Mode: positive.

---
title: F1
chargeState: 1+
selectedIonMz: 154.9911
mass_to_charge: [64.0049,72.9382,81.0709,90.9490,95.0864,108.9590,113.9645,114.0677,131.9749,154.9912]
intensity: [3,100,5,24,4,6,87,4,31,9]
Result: Reads as inorganic or metal-containing ion. RT 8.0 min.

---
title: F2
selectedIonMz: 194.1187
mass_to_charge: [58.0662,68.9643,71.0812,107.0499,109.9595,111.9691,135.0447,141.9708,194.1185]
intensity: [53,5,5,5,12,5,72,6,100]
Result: [M]+ of C11H16NO2; best candidate, uncertain: (4-carboxyphenyl)methyl-trimethylazanium, C[N+](C)(C)Cc1ccc(C(=O)O)cc1. RT 8.0 min.
Peaks:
  194.1185 C11H16NO2+ precursor
  135.0447 C8H7O2+ (loss of C3H9N)
  107.0499 C7H7O+ (loss of C4H9NO)
  58.0662 C3H8N+
Chance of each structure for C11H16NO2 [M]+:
  (4-carboxyphenyl)methyl-trimethylazanium, C[N+](C)(C)Cc1ccc(C(=O)O)cc1: 57%
  (3-carboxyphenyl)methyl-trimethylazanium, C[N+](C)(C)Cc1cccc(C(=O)O)c1: 6%
  none of these: 37%

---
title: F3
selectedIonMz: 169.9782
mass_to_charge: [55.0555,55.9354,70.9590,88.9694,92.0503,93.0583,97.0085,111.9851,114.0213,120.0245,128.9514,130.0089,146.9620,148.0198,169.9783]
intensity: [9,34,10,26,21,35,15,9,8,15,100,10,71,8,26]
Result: Reads as inorganic or metal-containing ion. RT 8.0 min.

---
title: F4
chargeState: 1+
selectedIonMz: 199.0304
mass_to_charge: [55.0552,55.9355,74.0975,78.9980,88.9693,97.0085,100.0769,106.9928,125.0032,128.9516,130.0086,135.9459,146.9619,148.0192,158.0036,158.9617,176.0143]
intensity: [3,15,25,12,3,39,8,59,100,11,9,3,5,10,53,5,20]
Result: No confident match or formula. RT 7.9 min.

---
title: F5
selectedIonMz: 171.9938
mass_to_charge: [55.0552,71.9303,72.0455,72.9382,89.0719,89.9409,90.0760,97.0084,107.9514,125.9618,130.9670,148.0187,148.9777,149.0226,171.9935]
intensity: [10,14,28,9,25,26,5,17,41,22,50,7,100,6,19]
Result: Reads as inorganic or metal-containing ion. RT 7.9 min.

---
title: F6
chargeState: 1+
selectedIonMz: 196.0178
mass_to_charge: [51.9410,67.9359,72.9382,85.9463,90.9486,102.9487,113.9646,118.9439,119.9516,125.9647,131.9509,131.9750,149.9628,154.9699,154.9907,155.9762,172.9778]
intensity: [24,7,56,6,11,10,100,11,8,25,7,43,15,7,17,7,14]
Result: Reads as inorganic or metal-containing ion. RT 7.9 min.

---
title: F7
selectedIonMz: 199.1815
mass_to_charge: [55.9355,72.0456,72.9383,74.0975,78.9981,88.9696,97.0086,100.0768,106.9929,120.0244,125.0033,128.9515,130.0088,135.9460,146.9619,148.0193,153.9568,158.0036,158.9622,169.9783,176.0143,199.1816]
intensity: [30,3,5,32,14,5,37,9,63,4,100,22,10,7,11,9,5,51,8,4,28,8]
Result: Best ion formula, uncertain: C11H23N2O+. Some main peaks are unassigned, so the spectrum may be mixed. RT 8.0 min.

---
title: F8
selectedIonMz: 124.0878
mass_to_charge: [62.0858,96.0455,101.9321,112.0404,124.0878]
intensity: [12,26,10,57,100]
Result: Best ion formula, uncertain: C6H10N3+. A better scan would help confirm this. RT 8.0 min.

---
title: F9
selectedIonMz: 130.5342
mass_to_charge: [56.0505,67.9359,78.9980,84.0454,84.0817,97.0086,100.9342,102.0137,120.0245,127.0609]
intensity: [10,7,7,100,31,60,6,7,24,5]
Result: No annotation. RT 8.0 min.

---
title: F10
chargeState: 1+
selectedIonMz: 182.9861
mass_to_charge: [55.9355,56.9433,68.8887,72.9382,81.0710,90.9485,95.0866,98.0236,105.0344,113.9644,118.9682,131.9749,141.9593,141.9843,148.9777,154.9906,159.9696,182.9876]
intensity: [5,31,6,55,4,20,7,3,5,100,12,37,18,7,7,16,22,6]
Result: Reads as inorganic or metal-containing ion. RT 7.9 min.

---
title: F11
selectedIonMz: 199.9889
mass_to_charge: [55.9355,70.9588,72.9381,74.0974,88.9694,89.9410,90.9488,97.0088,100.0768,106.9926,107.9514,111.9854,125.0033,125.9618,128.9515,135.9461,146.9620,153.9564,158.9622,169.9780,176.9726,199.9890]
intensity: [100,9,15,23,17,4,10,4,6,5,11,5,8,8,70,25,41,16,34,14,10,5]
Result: Reads as inorganic or metal-containing ion. RT 7.9 min.

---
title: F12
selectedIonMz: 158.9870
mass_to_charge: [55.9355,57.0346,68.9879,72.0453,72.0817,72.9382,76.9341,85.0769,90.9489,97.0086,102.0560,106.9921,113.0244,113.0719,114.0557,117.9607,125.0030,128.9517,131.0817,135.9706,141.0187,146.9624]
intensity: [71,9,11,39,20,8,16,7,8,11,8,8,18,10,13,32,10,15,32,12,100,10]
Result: Not annotated. RT 7.9 min.

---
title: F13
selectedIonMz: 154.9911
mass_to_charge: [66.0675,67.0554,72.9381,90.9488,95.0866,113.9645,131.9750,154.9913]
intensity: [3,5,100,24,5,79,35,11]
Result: Reads as inorganic or metal-containing ion. RT 7.9 min.

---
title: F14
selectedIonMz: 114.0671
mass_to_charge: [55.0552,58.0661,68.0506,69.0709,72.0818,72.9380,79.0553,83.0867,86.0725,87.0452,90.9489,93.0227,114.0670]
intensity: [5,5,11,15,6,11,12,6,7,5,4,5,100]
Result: Ion formula C4H8N3O+; adduct and structure open. RT 7.9 min.

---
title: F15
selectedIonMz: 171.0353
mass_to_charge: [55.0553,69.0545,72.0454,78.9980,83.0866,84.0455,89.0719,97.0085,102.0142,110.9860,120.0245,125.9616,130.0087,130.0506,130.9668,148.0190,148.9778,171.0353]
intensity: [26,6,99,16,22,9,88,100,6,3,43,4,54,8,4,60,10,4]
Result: Unassigned. RT 7.9 min.

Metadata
Mass spectrometer: Q Exactive
Run type: blank
Dataset: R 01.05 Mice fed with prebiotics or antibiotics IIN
Tags: Mice serum, antibiotics, prebiotics
Repository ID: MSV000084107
